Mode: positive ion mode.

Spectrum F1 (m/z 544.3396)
544.337 (100, C26H52NNaO7P+ precursor), 485.264 (92, C23H43NaO7P+ loss of C3H9N), 339.290 (8), 146.982 (5, C2H5NaO4P+), 104.108 (11, C5H14NO+)
ID: Tentatively the lipid LPC 18:1 (C26H52NO7P, [M+Na]+). Another ion of the same compound would help confirm this. RT = 1.8 min

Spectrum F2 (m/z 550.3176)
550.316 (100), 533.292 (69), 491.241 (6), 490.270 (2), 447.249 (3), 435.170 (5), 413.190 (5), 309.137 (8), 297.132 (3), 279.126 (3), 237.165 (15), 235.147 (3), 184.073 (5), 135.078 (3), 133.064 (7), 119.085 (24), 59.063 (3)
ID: Mass differences fit NH3 to 533.292. RT = 1.8 min

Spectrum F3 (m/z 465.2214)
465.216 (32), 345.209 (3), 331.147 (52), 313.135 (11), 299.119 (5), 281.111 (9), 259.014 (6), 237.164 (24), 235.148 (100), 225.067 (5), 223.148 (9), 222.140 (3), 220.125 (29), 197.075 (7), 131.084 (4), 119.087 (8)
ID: Ranked ion formulas (unconfirmed): C28H34O4P+ (92% of fragment height). Under C28H34O4P+: fragment formulas: 259.014 C13H8O4P+, 237.164 C18H21+, 225.067 C11H14O3P+, 119.087 C9H11+. RT = 1.8 min

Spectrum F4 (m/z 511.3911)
509.735 (4), 493.351 (65), 434.278 (4), 328.295 (7), 185.077 (34), 184.074 (100, C5H15NO4P+), 125.000 (8, C2H6O4P+), 105.112 (8), 104.108 (24, C5H14NO+), 86.098 (4)
ID: Likely formula C25H52NO6P ([M+NH4]+, ion C25H56N2O6P+). Likely class: Glycerophospholipids. RT = 1.9 min

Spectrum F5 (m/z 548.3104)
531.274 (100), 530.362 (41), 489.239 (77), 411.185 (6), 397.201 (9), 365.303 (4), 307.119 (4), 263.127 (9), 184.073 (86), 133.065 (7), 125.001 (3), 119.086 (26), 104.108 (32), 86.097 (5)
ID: Mass differences fit C3H9N to 489.239. Fragments with one fitting formula: 119.086 C9H11+, 104.108 C5H14NO+. Often a marker: 104.108 (choline); isomers are possible. RT = 1.9 min

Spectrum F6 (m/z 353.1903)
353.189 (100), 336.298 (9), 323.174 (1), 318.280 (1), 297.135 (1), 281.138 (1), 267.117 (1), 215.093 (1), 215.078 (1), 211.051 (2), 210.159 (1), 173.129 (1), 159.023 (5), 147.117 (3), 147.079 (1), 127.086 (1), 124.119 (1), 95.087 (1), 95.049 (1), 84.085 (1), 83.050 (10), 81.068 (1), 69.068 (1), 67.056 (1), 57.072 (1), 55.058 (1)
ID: Fragments with one fitting formula: 95.087 C7H11+, 67.056 C5H7+. RT = 2.0 min

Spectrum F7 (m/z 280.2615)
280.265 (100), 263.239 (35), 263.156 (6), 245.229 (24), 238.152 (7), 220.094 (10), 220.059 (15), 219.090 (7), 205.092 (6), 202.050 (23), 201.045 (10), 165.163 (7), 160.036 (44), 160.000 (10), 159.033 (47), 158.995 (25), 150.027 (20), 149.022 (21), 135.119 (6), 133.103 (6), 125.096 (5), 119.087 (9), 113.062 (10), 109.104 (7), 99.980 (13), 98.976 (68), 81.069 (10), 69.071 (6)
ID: Tentative composition C18H34NO+. Some main peaks are unassigned, so the spectrum may be mixed. RT = 2.1 min

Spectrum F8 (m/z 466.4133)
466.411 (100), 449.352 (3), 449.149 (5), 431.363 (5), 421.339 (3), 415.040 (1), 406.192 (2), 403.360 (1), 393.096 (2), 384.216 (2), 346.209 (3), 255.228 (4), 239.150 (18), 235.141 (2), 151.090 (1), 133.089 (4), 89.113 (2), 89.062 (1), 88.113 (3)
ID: Tentative composition C25H56NO6+. The call may need more than this one scan. RT = 2.1 min

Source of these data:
Organism: Rattus norvegicus
Run details: time: 106 week of age; sex: Female; strain: low responder to training (LRT); method: RP LC-QTOF; material: plasma; treatment: 8 weeks exercise training
Study: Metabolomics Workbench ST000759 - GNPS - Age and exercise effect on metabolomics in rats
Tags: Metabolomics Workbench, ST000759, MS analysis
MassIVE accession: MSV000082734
